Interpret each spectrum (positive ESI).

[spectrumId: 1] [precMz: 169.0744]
[113.039] 10, [114.045] 23, [115.053] 441 C9H7+ loss of C2H2N2, [116.055] 56, [140.048] 52 C10H6N+ loss of CH3N, [141.055] 56, [142.063] 104 C10H8N+ loss of HCN, [143.067] 9
[154.076] 11, [169.076] 1000 C11H9N2+ (precursor)
-> [M+H]+ of C11H8N2; best candidate, uncertain: Norharman, c1ccc2c(c1)[nH]c1cnccc12. Likely class: Indoles and derivatives. Eluted at 3.7 min.
Possible structures for C11H8N2 [M+H]+ (probability): Norharman, c1ccc2c(c1)[nH]c1cnccc12, p=0.58; 5-Carboline, c1ccc2c(c1)[nH]c1ccncc12, p=0.05; not listed, p=0.37

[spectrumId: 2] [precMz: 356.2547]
[98.095] 231 C6H12N+, [120.080] 81 C8H10N+, [154.158] 1000 C10H20N+, [155.161] 109, [197.165] 147 C11H21N2O+, [211.180] 201 C12H23N2O+, [239.176] 121 C13H23N2O2+, [243.170] 556
[244.173] 117, [356.254] 59 C18H34N3O4+ (precursor)
-> Likely formula C18H33N3O4 ([M+H]+, ion C18H34N3O4+). Likely class: Carboxylic acids and derivatives. Eluted at 5.6 min.

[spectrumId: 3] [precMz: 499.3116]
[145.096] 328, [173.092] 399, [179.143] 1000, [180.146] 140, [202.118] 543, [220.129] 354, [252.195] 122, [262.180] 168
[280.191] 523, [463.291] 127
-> Precursor loses 2 H2O to 463.291. Candidate ion formulas, none certain: C29H43N2O5+, score 0.57; C24H43N4O7+, score 0.16. Top candidate: [M+H]+ of C29H42N2O5. Under C29H43N2O5+: assigned ions: 463.291 C29H39N2O3+, 262.180 C16H24NO2+, 252.195 C15H26NO2+, 179.143 C12H19O+, 173.092 C7H13N2O3+, 145.096 C6H13N2O2+. Eluted at 7.4 min.

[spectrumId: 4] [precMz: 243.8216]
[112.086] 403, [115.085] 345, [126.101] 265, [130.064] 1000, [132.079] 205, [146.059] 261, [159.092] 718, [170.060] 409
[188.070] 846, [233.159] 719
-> No confident match or formula. Eluted at 4.3 min.

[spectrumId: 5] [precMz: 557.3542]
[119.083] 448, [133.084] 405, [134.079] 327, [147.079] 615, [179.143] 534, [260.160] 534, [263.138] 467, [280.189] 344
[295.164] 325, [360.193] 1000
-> Low-mass fragments fit 134.079 C5H12NO3+. Candidate ion formulas, none certain: C32H49N2O6+, score 0.27. Eluted at 7.5 min.

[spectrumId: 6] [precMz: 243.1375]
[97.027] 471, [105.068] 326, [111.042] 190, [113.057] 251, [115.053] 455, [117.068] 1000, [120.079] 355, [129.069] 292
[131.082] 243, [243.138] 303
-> Candidate ion formulas, none certain: C16H19O2+, score 0.82. Under C16H19O2+: assigned ions: 131.082 C10H11+, 129.069 C10H9+, 117.068 C9H9+, 115.053 C9H7+, 113.057 C6H9O2+, 111.042 C6H7O2+, 105.068 C8H9+, 97.027 C5H5O2+. Eluted at 7.6 min.

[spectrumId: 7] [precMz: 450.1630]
[112.086] 94 C5H10N3+, [119.084] 77, [147.081] 78 C10H11O+, [159.092] 210, [202.084] 111 C12H12NO2+, [330.143] 843, [331.146] 150, [363.723] 86
[436.269] 157, [450.163] 1000 C22H25N3NaO6+ (precursor)
-> Likely formula C22H25N3O6 ([M+Na]+, ion C22H25N3NaO6+). This ion alone may not settle the call. Eluted at 7.6 min.

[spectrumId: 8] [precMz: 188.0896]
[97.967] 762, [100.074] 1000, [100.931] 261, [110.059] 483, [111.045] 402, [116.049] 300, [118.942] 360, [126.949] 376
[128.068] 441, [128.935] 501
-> Best ion formula, uncertain: C8H14NO4+. This scan alone may not settle the call. Some main peaks are unassigned, so the spectrum may be mixed. Eluted at 3.8 min.

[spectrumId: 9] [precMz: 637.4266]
[169.133] 292 C9H17N2O+, [183.149] 115 C10H19N2O+, [185.165] 121 C10H21N2O+, [197.127] 263 C10H17N2O2+, [211.144] 127, [213.159] 259, [229.154] 1000, [310.212] 277
[409.281] 254 C21H37N4O4+, [425.275] 260 C21H37N4O5+
-> Likely formula C32H56N6O7 ([M+H]+, ion C32H57N6O7+). Eluted at 5.8 min.

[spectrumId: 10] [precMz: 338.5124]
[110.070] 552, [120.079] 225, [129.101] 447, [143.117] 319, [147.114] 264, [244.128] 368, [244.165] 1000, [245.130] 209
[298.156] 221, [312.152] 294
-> Not annotated. Eluted at 3.6 min.

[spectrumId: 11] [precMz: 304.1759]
[98.059] 358 C5H8NO+, [120.079] 236 C8H10N+, [130.064] 131 C9H8N+, [172.113] 134, [175.085] 133 C10H11N2O+, [200.107] 180 C13H14NO+, [217.133] 408 C13H17N2O+ loss of C2H5N3O, [245.128] 1000 C14H17N2O2+ loss of CH5N3
[246.131] 153, [304.177] 400 C15H22N5O2+ (precursor)
-> Likely N=C(N)NCCCC1NC(=O)C(Cc2ccccc2)NC1=O or a close isomer (C15H21N5O2, [M+H]+). Likely class: Carboxylic acids and derivatives. Eluted at 1.7 min.
Possible structures for C15H21N5O2 [M+H]+ (probability): N=C(N)NCCCC1NC(=O)C(Cc2ccccc2)NC1=O, p=0.72; not listed, p=0.28

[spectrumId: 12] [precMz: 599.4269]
[199.180] 204 C11H23N2O+, [227.175] 453, [228.179] 44, [274.191] 131 C16H24N3O+, [309.218] 34, [326.244] 360, [327.246] 66, [439.327] 1000
[440.331] 206, [441.334] 37
-> [M+H]+ of C33H54N6O4; a weak lead is Rhabdopeptide 8, CNC(C(=O)NC(CC(C)C)C(=O)NC(C(=O)N(C)C(C(=O)NCCc1c[nH]c2ccccc12)C(C)C)C(C)C)C(C)C or something close to it. Eluted at 7.2 min.
Possible structures for C33H54N6O4 [M+H]+ (probability): Rhabdopeptide 8, CNC(C(=O)NC(CC(C)C)C(=O)NC(C(=O)N(C)C(C(=O)NCCc1c[nH]c2ccccc12)C(C)C)C(C)C)C(C)C, p=0.21; Rhabdopeptide I, CNC(C(=O)NC(C(=O)N(C)C(C(=O)N(C)C(C(=O)NCCc1c[nH]c2ccccc12)C(C)C)C(C)C)C(C)C)C(C)C, p=0.05; CC(C)C(NC(=O)C(C(C)C)N(C)C)C(=O)NC(C(=O)N(C)C(C(=O)NCCc1c[nH]c2ccccc12)C(C)C)C(C)C (in silico), p=0.03; not listed, p=0.71

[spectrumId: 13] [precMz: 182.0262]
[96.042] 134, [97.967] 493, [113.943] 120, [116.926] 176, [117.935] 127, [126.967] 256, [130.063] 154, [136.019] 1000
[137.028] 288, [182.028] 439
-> Best ion formula, uncertain: C8H8NO2S+. Eluted at 6.4 min.

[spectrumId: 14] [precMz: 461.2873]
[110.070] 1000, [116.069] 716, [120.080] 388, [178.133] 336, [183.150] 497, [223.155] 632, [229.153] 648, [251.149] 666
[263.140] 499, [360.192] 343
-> Low-mass fragments fit 116.069 C5H10NO2+. Candidate ion formulas, none certain: C28H37N4O2+, score 0.08. Eluted at 5.6 min.

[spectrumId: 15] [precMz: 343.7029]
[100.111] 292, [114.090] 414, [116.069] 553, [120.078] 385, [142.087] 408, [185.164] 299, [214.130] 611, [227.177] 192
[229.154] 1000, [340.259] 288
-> Low-mass fragments fit 142.087 C7H12NO2+, 116.069 C5H10NO2+, 100.111 C6H14N+. Eluted at 5.1 min.

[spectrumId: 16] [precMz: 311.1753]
[103.052] 229 C8H7+, [105.068] 140 C8H9+, [107.048] 130 C7H7O+, [120.079] 1000 C8H10N+, [129.069] 99 C10H9+, [130.064] 95 C9H8N+, [131.048] 188 C9H7O+, [131.072] 192
[146.095] 171 C10H12N+, [311.175] 300 C19H23N2O2+ (precursor)
-> Likely formula C19H22N2O2 ([M+H]+, ion C19H23N2O2+). Likely class: Carboxylic acids and derivatives. Eluted at 7.1 min.

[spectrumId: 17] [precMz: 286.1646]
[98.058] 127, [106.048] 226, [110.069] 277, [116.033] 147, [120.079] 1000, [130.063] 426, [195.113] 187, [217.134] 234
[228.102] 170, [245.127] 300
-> Low-mass fragments fit 116.033 C4H6NO3+, 106.048 C3H8NO3+. Eluted at 3.4 min.

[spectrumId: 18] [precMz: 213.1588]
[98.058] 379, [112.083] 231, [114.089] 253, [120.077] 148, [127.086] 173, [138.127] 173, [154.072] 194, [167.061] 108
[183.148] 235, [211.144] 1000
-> Best ion formula, uncertain: C11H21N2O2+. Eluted at 4.5 min.

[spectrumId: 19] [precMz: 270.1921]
[98.058] 494, [113.106] 80 C6H13N2+, [138.127] 65 C9H16N+, [141.102] 136 C7H13N2O+, [166.123] 111, [183.149] 575 C10H19N2O+ loss of C2H5N3O, [211.144] 1000 C11H19N2O2+ loss of CH5N3, [212.148] 130
[253.166] 64 C12H21N4O2+ loss of NH3, [270.192] 272 C12H24N5O2+ (precursor)
-> [M+H]+ of C12H23N5O2; a weak lead is cyclo(L-Leu-Arg), CC(C)CC1NC(=O)C(CCCNC(=N)N)NC1=O or something close to it. Likely class: Carboxylic acids and derivatives. Eluted at 1.7 min.
Possible structures for C12H23N5O2 [M+H]+ (probability): cyclo(L-Leu-Arg), CC(C)CC1NC(=O)C(CCCNC(=N)N)NC1=O, p=0.62; CCC(C)C1NC(=O)C(CCCNC(=N)N)NC1=O (in silico), p=0.05; not listed, p=0.33

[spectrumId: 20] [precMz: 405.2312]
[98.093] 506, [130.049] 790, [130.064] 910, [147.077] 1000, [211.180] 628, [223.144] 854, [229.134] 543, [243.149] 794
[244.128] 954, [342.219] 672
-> No annotation. Eluted at 6.6 min.

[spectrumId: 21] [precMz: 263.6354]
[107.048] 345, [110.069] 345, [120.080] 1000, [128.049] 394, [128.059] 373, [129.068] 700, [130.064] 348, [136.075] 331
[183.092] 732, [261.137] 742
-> Unassigned. Eluted at 3.4 min.

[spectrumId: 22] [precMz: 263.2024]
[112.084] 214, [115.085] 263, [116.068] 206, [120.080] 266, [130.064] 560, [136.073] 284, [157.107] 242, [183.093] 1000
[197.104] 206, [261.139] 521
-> Low-mass fragments fit 116.068 C5H10NO2+. Eluted at 4.6 min.

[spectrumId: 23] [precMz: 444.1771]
[98.095] 131 C6H12N+, [115.121] 117 C6H15N2+, [137.022] 858 C7H5O3+ (piece *C(=O)c1cccc(O)c1O), [172.145] 141, [192.066] 208 C10H10NO3+, [208.098] 146, [225.123] 197, [308.161] 1000
[309.164] 156, [444.176] 677 C22H26N3O7+ (precursor)
-> Likely Photobactin, CC1OC(c2cccc(O)c2O)=NC1C(=O)NCCCCNC(=O)c1cccc(O)c1O (C22H25N3O7, [M+H]+). Eluted at 6.7 min.
Possible structures for C22H25N3O7 [M+H]+ (probability): Photobactin, CC1OC(c2cccc(O)c2O)=NC1C(=O)NCCCCNC(=O)c1cccc(O)c1O, p=0.75; not listed, p=0.25

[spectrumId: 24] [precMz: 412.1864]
[105.032] 868 C7H5O+, [106.035] 75, [137.022] 376 C7H5O3+, [176.107] 377 C11H14NO+, [192.065] 146 C10H10NO3+, [193.133] 595 C11H17N2O+, [219.111] 89 C12H15N2O2+, [219.149] 175 C13H19N2O+
[276.170] 164, [412.187] 1000 C22H26N3O5+ (precursor)
-> Likely formula C22H25N3O5 ([M+H]+, ion C22H26N3O5+). Eluted at 6.9 min.
Possible structures for C22H25N3O5 [M+H]+ (probability): CC1OC(c2cccc(O)c2O)=NC1C(=O)NCCCCNC(=O)c1ccccc1 (in silico), p=0.22; not listed, p=0.78

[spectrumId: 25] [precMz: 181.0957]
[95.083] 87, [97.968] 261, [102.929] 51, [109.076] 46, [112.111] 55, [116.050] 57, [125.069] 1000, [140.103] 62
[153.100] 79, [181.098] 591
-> Candidate ion formulas, none certain: C9H13N2O2+, score 0.28. Eluted at 3.3 min.

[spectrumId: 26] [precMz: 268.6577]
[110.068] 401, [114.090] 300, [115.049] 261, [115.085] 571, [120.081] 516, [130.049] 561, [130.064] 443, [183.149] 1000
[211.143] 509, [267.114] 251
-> Unassigned. Eluted at 4.1 min.

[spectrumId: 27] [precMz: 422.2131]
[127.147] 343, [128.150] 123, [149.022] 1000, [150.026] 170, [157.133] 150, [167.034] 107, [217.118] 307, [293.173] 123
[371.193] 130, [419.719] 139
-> Precursor loses C5H7NO3 to 293.173. Low-mass fragments fit 127.147 C9H19+. Eluted at 3.7 min.

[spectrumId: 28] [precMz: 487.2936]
[132.079] 416 C9H10N+, [188.143] 558 C13H18N+, [215.139] 1000, [216.142] 122, [229.133] 220 C14H17N2O+, [229.154] 148, [245.164] 348 C15H21N2O+, [273.159] 344 C16H21N2O2+
[374.207] 413, [487.291] 262 C26H39N4O5+ (precursor)
-> Likely formula C26H38N4O5 ([M+H]+, ion C26H39N4O5+). Eluted at 6.3 min.

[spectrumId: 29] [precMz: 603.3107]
[136.074] 118 C8H10NO+, [147.075] 179 C5H11N2O3+, [169.133] 123 C9H17N2O+, [197.128] 171, [244.129] 1000, [245.132] 86, [261.123] 77, [360.191] 57
[407.193] 120, [603.314] 474 C29H43N6O8+ (precursor)
-> Likely CC(C)C(N)C(=O)N1CCCC1C(=O)NC(Cc1ccc(O)cc1)C(=O)N1CCCC1C(=O)NC(CCC(N)=O)C(=O)O or a close isomer (C29H42N6O8, [M+H]+). Likely class: Polypeptides. Eluted at 3.6 min.
Possible structures for C29H42N6O8 [M+H]+ (probability): CC(C)C(N)C(=O)N1CCCC1C(=O)NC(Cc1ccc(O)cc1)C(=O)N1CCCC1C(=O)NC(CCC(N)=O)C(=O)O, p=0.77; not listed, p=0.23

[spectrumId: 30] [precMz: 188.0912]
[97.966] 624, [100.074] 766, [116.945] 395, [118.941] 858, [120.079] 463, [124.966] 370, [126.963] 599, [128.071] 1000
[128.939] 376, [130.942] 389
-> Best ion formula, uncertain: C8H14NO4+. Some main peaks are unassigned, so the spectrum may be mixed. Eluted at 5.5 min.

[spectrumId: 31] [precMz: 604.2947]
[136.075] 411 C8H10NO+, [169.134] 323 C9H17N2O+, [197.128] 288 C10H17N2O2+, [227.102] 599, [233.128] 475, [261.123] 685, [326.169] 411, [360.192] 306
[489.233] 559 C24H33N4O7+, [604.298] 1000 C29H42N5O9+ (precursor)
-> Likely beta-casochemotide-1, CC(C)C(NC(=O)C1CCCN1C(=O)C(N)Cc1ccc(O)cc1)C(=O)NC(CCC(=O)O)C(=O)N1CCCC1C(=O)O or a close isomer (C29H41N5O9, [M+H]+). Likely class: Polypeptides. Eluted at 3.9 min.
Possible structures for C29H41N5O9 [M+H]+ (probability): beta-casochemotide-1, CC(C)C(NC(=O)C1CCCN1C(=O)C(N)Cc1ccc(O)cc1)C(=O)NC(CCC(=O)O)C(=O)N1CCCC1C(=O)O, p=0.74; not listed, p=0.26

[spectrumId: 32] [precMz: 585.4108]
[185.164] 336 C10H21N2O+, [213.159] 577, [214.162] 79, [230.114] 73, [274.191] 87 C16H24N3O+, [312.228] 461, [313.231] 66, [360.191] 42 C19H26N3O4+
[425.311] 1000, [426.315] 248
-> [M+H]+ of C32H52N6O4; a weak lead is Rhabdopeptide 7, CNC(C(=O)NC(C(=O)NC(C(=O)N(C)C(C(=O)NCCc1c[nH]c2ccccc12)C(C)C)C(C)C)C(C)C)C(C)C or something close to it. Likely class: Carboxylic acids and derivatives. Eluted at 6.8 min.
Possible structures for C32H52N6O4 [M+H]+ (probability): Rhabdopeptide 7, CNC(C(=O)NC(C(=O)NC(C(=O)N(C)C(C(=O)NCCc1c[nH]c2ccccc12)C(C)C)C(C)C)C(C)C)C(C)C, p=0.13; not listed, p=0.87

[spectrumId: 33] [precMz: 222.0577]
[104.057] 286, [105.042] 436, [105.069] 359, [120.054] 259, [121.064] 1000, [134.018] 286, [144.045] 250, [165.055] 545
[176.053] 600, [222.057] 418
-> Best ion formula, uncertain: C11H12NO2S+. Eluted at 6.4 min.

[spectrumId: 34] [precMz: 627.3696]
[169.133] 255 C9H17N2O+, [183.149] 204 C10H19N2O+, [197.128] 488 C10H17N2O2+, [211.144] 290 C11H19N2O2+, [217.118] 815, [310.212] 167, [312.191] 378, [318.165] 329
[411.259] 753, [627.371] 1000 C29H51N6O9+ (precursor)
-> [M+H]+ of C29H50N6O9; a weak lead is CCC(C)C(NC(=O)C1CCCN1C(=O)C(N)C(C)C)C(=O)NC(C(=O)N1CCCC1C(=O)NC(C(=O)O)C(C)O)C(C)O or something close to it. Likely class: Polypeptides. Eluted at 3.9 min.
Possible structures for C29H50N6O9 [M+H]+ (probability): CCC(C)C(NC(=O)C1CCCN1C(=O)C(N)C(C)C)C(=O)NC(C(=O)N1CCCC1C(=O)NC(C(=O)O)C(C)O)C(C)O, p=0.38; CC(C)CC(NC(=O)C1CCCN1C(=O)C(N)C(C)C)C(=O)NC(C(=O)N1CCCC1C(=O)NC(C(=O)O)C(C)O)C(C)O (in silico), p=0.04; not listed, p=0.58

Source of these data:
Sample origin: Photorhabdus
Mass spectrometer: impact
Preparation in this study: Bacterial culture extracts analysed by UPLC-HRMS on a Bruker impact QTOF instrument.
Study: Xenorhabdus Photorhabdus GoetheUni
